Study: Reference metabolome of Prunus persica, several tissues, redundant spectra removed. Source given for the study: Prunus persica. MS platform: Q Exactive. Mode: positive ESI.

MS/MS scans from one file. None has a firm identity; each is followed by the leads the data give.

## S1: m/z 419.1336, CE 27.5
minor (4-15%): 53.0394 [C4H5+] / 69.0342 [C4H5O+] / 79.0547 [C6H7+] / 81.0704 [C6H9+] / 85.0289 [C4H5O2+] / 93.0702 [C7H9+] / 95.0495 [C6H7O+] / 95.0858 [C7H11+] / 97.0287 [C5H5O2+] / 105.0701 [C8H9+] / 107.0859 [C8H11+] / 109.0286 [C6H5O2+] / 109.1013 [C8H13+] / 119.0856 [C9H11+] / 123.0441 [C7H7O2+] / 127.0388 [C6H7O3+] / 135.1166 [C10H15+] / 203.1791 / 249.0753 [C13H13O5+] / 267.0857 [C13H15O6+]
major (15-50%): 81.0340 [C5H5O+]
dominant (above 50% of base peak): 105.0338 [C7H5O+]
Assignment: C21H23O9+; most likely C21H22O9 as [M+H]+. No structure assigned. Confidence 0.87.
Structure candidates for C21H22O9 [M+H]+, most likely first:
O=C(OCC1OC(OC(C(=O)O)c2ccccc2)C(O)C(O)C1O)c1ccccc1 0.32
none of these 0.68

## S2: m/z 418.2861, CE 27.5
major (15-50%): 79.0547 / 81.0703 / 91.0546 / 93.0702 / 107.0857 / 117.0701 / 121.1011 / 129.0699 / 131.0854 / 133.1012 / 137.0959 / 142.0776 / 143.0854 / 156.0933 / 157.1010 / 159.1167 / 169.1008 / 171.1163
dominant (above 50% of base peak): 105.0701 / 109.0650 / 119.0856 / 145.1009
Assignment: Formula candidates: C27H36N3O+ (score 0.08, explains 96%). Fragments with one fitting formula: 169.1008 C13H13+, 159.1167 C12H15+, 157.1010 C12H13+, 145.1009 C11H13+, 143.0854 C11H11+, 137.0959 C9H13O+, 133.1012 C10H13+, 131.0854 C10H11+, 129.0699 C10H9+, 121.1011 C9H13+, 119.0856 C9H11+, 117.0701 C9H9+, 109.0650 C7H9O+, 107.0857 C8H11+, 105.0701 C8H9+, 93.0702 C7H9+, 91.0546 C7H7+, 81.0703 C6H9+, 79.0547 C6H7+. Commonly read as 91.0546 (benzyl or tropylium), though other structures fit.

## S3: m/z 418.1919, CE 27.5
minor (4-15%): 57.0343 [C3H5O+] / 59.0499 [C3H7O+] / 61.0291 [C2H5O2+] / 71.0497 [C4H7O+] / 73.0290 [C3H5O2+] / 81.0339 [C5H5O+] / 91.0394 [C3H7O3+] / 99.0443 [C5H7O2+] / 105.0548 [C4H9O3+] / 109.0287 [C6H5O2+] / 115.0390 [C5H7O3+] / 135.0649 [C5H11O4+] / 157.0130 [C6H5O5+] / 163.0597 [C6H11O5+] / 189.0384
major (15-50%): 69.0341 [C4H5O+] / 87.0445 [C4H7O2+] / 89.0601 [C4H9O2+] / 97.0287 [C5H5O2+] / 127.0389 [C6H7O3+] / 145.0494 [C6H9O4+]
dominant (above 50% of base peak): 85.0289 [C4H5O2+]
Assignment: C15H32NO12+; most likely C15H28O12 as [M+NH4]+. No structure assigned. Confidence 0.81.
Structure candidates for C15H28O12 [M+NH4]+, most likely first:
COCCOC1OC(CO)C(OC2OC(CO)C(O)C(O)C2O)C(O)C1O 0.14
CC(O)COC1OC(CO)C(OC2OC(CO)C(O)C(O)C2O)C(O)C1O 0.09
CC(C)(OC1OC(CO)C(O)C(O)C1O)OC1OC(CO)C(O)C(O)C1O 0.07
CC(O)COCC1OC(OC2(CO)OC(CO)C(O)C2O)C(O)C(O)C1O 0.06
OCCCOC1C(O)C(CO)OC(OC2C(CO)OC(O)C(O)C2O)C1O 0.05
none of these 0.59

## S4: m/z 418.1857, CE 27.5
minor (4-15%): 53.0394 [C4H5+] / 69.0341 [C4H5O+] / 69.0706 [C5H9+] / 79.0549 [C6H7+] / 81.0704 [C6H9+] / 83.0497 [C5H7O+] / 85.0289 [C4H5O2+] / 93.0702 [C7H9+] / 95.0495 [C6H7O+] / 95.0859 [C7H11+] / 97.0288 [C5H5O2+] / 105.0703 [C8H9+] / 107.0857 [C8H11+] / 109.0286 [C6H5O2+] / 109.1014 [C8H13+] / 119.0857 [C9H11+] / 123.0442 [C7H7O2+] / 127.0390 [C6H7O3+] / 267.0858 [C13H15O6+]
major (15-50%): 81.0340 [C5H5O+] / 249.0754 [C13H13O5+]
dominant (above 50% of base peak): 105.0338 [C7H5O+]
Assignment: Best ion formula, uncertain: C22H28NO7+. Confidence 0.82.

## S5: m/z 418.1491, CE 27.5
trace (below 4%): 81.0703 / 93.0703 / 105.0699 / 167.0701
minor (4-15%): 53.0394 [C4H5+] / 69.0341 [C4H5O+] / 79.0547 [C6H7+] / 81.0340 [C5H5O+] / 85.0288 [C4H5O2+] / 95.0494 [C6H7O+] / 97.0286 [C5H5O2+] / 107.0858 [C8H11+] / 109.0284 [C6H5O2+] / 123.0439 [C7H7O2+] / 127.0390 [C6H7O3+] / 152.0704 [C8H10NO2+] / 249.0752 [C13H13O5+] / 267.0855
dominant (above 50% of base peak): 105.0337 [C7H5O+] / 106.0653 [C7H8N+] / 134.0599 [C8H8NO+]
Assignment: C21H24NO8+; most likely C21H23NO8 as [M+H]+. No structure assigned. Confidence 0.88.
Structure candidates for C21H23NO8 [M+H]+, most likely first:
NC(=O)C(OC1OC(COC(=O)c2ccccc2)C(O)C(O)C1O)c1ccccc1 0.49
none of these 0.51

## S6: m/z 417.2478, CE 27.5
major (15-50%): 67.0550 [C5H7+] / 79.0547 [C6H7+] / 85.0289 [C4H5O2+] / 91.0547 [C7H7+] / 97.0650 [C6H9O+] / 117.0699 [C9H9+] / 121.1012 [C9H13+] / 131.0853 [C10H11+] / 135.1167 [C10H15+] / 159.1168 [C12H15+] / 161.1322 [C12H17+]
dominant (above 50% of base peak): 81.0704 [C6H9+] / 93.0702 [C7H9+] / 95.0859 [C7H11+] / 105.0701 [C8H9+] / 107.0858 [C8H11+] / 109.1015 [C8H13+] / 119.0856 [C9H11+] / 133.1011 [C10H13+] / 145.1011 [C11H13+] / 167.0700 [C9H11O3+] / 201.1634 [C15H21+]
Assignment: C21H37O8+; most likely C21H36O8 as [M+H]+. No structure assigned. Confidence 0.85.

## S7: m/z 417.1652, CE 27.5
trace (below 4%): 81.0704 / 93.0701 / 95.0859 / 97.0288 / 105.0698
minor (4-15%): 69.0341 [C4H5O+] / 85.0289 [C4H5O2+] / 95.0495 [C6H7O+] / 127.0389 [C6H7O3+] / 145.1011 [C11H13+] / 167.0700 [C9H11O3+] / 181.0493 [C9H9O4+] / 267.0858 [C13H15O6+]
dominant (above 50% of base peak): 105.0337 [C7H5O+]
Assignment: Tentatively N#CC(OC1OC(COC(=O)c2ccccc2)C(O)C(O)C1O)c1ccccc1 or a related isomer (C21H21NO7, [M+NH4]+). Confidence 0.63.
Structure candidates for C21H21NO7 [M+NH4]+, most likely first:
N#CC(OC1OC(COC(=O)c2ccccc2)C(O)C(O)C1O)c1ccccc1 0.63
none of these 0.37

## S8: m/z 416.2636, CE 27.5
trace (below 4%): 79.0547 / 116.0495
minor (4-15%): 69.0341 [C4H5O+] / 85.0288 [C4H5O2+] / 95.0494 [C6H7O+] / 97.0286 [C5H5O2+] / 109.0285 [C6H5O2+] / 123.0440 [C7H7O2+] / 127.0388 [C6H7O3+] / 219.1739 [C15H23O+] / 267.0856
major (15-50%): 81.0339 [C5H5O+] / 249.0751
dominant (above 50% of base peak): 105.0336 [C7H5O+]
Assignment: Best ion formula, uncertain: C21H38NO7+. Confidence 0.59.

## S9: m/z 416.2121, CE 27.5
trace (below 4%): 87.0446
minor (4-15%): 57.0343 [C3H5O+] / 61.0291 [C2H5O2+] / 73.0289 [C3H5O2+] / 81.0340 [C5H5O+] / 91.0394 [C3H7O3+] / 99.0442 [C5H7O2+] / 109.0286 [C6H5O2+]
major (15-50%): 69.0342 [C4H5O+] / 97.0287 [C5H5O2+] / 127.0389 [C6H7O3+] / 145.0494 [C6H9O4+] / 163.0598 [C6H11O5+]
dominant (above 50% of base peak): 85.0289 [C4H5O2+]
Assignment: Tentatively CCCCOC1OC(CO)C(OC2OC(CO)C(O)C(O)C2O)C(O)C1O or a related isomer (C16H30O11, [M+NH4]+). Confidence 0.52.
Structure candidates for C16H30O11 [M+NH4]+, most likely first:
CCCCOC1OC(CO)C(OC2OC(CO)C(O)C(O)C2O)C(O)C1O 0.34
none of these 0.66

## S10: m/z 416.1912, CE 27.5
minor (4-15%): 79.0547 [C6H7+] / 81.0704 [C6H9+] / 91.0546 [C7H7+] / 93.0703 [C7H9+] / 95.0858 [C7H11+] / 105.0338 [C7H5O+] / 107.0859 [C8H11+] / 109.1013 [C8H13+] / 131.0854 [C10H11+]
major (15-50%): 69.0342 [C4H5O+] / 81.0340 [C5H5O+] / 85.0289 [C4H5O2+] / 85.0653 [C5H9O+] / 97.0287 [C5H5O2+] / 105.0701 [C8H9+] / 109.0286 [C6H5O2+] / 119.0855 [C9H11+] / 127.0389 [C6H7O3+] / 145.1011 [C11H13+] / 229.1067 [C11H17O5+] / 247.1173 [C11H19O6+]
dominant (above 50% of base peak): 57.0707 [C4H9+]
Assignment: C19H30NO9+; most likely C19H26O9 as [M+NH4]+. No structure assigned. Confidence 0.74.

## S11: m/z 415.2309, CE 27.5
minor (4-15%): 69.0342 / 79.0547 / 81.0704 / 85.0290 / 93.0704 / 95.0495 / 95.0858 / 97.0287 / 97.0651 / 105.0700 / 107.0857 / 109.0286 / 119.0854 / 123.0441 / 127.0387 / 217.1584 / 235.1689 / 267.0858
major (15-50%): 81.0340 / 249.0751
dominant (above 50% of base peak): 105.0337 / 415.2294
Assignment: Formula candidates: C21H35O8+ (score 0.12, explains 87%). Fragments with one fitting formula: 123.0441 C7H7O2+, 119.0854 C9H11+, 109.0286 C6H5O2+, 107.0857 C8H11+, 105.0700 C8H9+, 97.0651 C6H9O+, 97.0287 C5H5O2+, 95.0858 C7H11+, 95.0495 C6H7O+, 93.0704 C7H9+, 85.0290 C4H5O2+, 81.0704 C6H9+, 81.0340 C5H5O+, 79.0547 C6H7+, 69.0342 C4H5O+.

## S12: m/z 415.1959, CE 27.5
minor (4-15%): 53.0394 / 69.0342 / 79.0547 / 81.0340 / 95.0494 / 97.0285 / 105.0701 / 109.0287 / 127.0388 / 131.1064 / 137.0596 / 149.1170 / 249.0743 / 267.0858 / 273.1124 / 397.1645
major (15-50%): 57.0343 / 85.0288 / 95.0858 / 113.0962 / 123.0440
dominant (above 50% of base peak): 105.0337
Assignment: Formula candidates: C20H31O9+ (score 0.85, explains 88%). The first would be C20H30O9 as [M+H]+. Under C20H31O9+: main product ions: 267.0858 C13H15O6+, 149.1170 C7H17O3+, 137.0596 C8H9O2+, 131.1064 C7H15O2+, 127.0388 C6H7O3+, 123.0440 C7H7O2+, 113.0962 C7H13O+, 109.0287 C6H5O2+, 105.0701 C8H9+, 105.0337 C7H5O+, 97.0285 C5H5O2+, 95.0858 C7H11+, 95.0494 C6H7O+, 85.0288 C4H5O2+, 81.0340 C5H5O+, 79.0547 C6H7+, 69.0342 C4H5O+, 57.0343 C3H5O+, 53.0394 C4H5+.

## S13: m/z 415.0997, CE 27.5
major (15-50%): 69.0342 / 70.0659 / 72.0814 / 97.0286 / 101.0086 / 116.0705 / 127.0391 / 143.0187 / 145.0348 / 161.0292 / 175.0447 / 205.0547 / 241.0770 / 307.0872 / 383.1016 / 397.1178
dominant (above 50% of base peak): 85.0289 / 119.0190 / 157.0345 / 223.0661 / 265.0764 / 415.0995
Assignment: Fragments with one fitting formula: 127.0391 C6H7O3+, 116.0705 C5H10NO2+, 97.0286 C5H5O2+, 85.0289 C4H5O2+, 72.0814 C4H10N+.

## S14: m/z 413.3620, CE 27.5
minor (4-15%): 79.0547 [C6H7+] / 97.0651 [C6H9O+] / 107.0858 [C8H11+] / 109.1013 [C8H13+] / 111.1171 [C8H15+] / 121.1012 [C9H13+] / 135.1166 [C10H15+] / 321.3147 [C22H41O+ (loss of C3H8O3)] / 395.3506
major (15-50%): 57.0343 [C3H5O+] / 67.0549 [C5H7+] / 71.0861 [C5H11+] / 81.0703 [C6H9+] / 85.1016 [C6H13+] / 93.0702 [C7H9+] / 95.0857 [C7H11+] / 97.1014 [C7H13+]
dominant (above 50% of base peak): 55.0550 [C4H7+] / 57.0706 [C4H9+] / 69.0705 [C5H9+] / 83.0860 [C6H11+] / 413.3617 [C25H49O4+ precursor]
Assignment: The ion is C25H49O4+. Confidence 1.00.

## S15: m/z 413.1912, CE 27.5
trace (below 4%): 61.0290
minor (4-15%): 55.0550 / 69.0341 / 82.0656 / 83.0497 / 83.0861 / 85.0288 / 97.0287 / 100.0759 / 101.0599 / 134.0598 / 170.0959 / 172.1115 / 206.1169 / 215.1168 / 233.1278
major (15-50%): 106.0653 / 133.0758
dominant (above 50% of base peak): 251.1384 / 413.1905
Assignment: Neutral losses: C6H10O5 to 251.1384. Fragments with one fitting formula: 133.0758 C8H9N2+, 106.0653 C7H8N+, 101.0599 C5H9O2+, 100.0759 C5H10NO+, 85.0288 C4H5O2+, 83.0497 C5H7O+, 82.0656 C5H8N+, 69.0341 C4H5O+.
